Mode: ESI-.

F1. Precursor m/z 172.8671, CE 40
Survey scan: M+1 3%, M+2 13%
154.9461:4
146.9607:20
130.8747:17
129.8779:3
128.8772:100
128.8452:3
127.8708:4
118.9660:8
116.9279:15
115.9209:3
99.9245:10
Reads as inorganic or metal-containing ion. Retention time: 0.1 min.

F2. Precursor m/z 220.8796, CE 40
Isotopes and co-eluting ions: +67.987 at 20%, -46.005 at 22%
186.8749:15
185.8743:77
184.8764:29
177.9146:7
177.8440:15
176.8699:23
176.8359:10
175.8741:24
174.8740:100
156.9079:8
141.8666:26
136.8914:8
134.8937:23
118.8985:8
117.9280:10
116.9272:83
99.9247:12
Reads as inorganic or metal-containing ion. Retention time: 0.1 min.

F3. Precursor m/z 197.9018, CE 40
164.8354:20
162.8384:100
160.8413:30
Reads as inorganic or metal-containing ion. The spectrum may be mixed. Retention time: 0.1 min.

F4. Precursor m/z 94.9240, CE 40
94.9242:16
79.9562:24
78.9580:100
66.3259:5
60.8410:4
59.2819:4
Reads as inorganic or metal-containing ion. A better scan would help confirm this. Retention time: 0.3 min.

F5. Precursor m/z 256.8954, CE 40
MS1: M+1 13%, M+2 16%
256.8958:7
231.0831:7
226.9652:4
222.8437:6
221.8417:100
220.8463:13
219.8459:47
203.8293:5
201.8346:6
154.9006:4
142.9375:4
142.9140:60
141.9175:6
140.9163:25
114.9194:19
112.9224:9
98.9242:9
Reads as inorganic or metal-containing ion. Retention time: 0.4 min.

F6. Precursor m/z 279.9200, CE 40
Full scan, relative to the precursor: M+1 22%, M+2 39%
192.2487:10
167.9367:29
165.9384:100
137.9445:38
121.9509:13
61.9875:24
Reads as inorganic or metal-containing ion. Retention time: 0.4 min.

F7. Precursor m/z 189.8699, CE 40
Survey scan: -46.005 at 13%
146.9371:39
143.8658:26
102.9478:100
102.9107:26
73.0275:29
Reads as inorganic or metal-containing ion. Retention time: 0.4 min.

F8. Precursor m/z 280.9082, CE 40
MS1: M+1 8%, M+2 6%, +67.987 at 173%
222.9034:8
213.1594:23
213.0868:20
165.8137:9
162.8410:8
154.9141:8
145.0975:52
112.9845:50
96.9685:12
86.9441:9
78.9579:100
Reads as inorganic or metal-containing ion. Retention time: 0.4 min.

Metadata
Sample origin: Homo sapiens
Acquired on: Thermo Q Exactive HF-X Orbitrap
Strain: SNU-668 Erastin-resistant
Genotype: ESRP1 knockdown (shRNA)
Method: negative ion mode
Material: gastric cancer cells
Sample metadata: chromatography: Reversed phase; ACQUITY UPLC HSS T3 (100 x 2.1 mm, 1.8 µm); treatment: Knockout
Study: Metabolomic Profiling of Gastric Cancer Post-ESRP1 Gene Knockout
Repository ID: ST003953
